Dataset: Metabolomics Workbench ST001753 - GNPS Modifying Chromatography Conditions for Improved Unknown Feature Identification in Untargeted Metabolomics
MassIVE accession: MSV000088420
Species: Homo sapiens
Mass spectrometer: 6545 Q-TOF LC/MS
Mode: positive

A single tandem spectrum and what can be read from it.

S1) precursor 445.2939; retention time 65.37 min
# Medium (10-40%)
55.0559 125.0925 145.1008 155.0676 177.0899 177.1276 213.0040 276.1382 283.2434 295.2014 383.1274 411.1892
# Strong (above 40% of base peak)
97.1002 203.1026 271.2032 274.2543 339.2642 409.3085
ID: By mass alone: 145.1008 C11H13+, 97.1002 C7H13+.
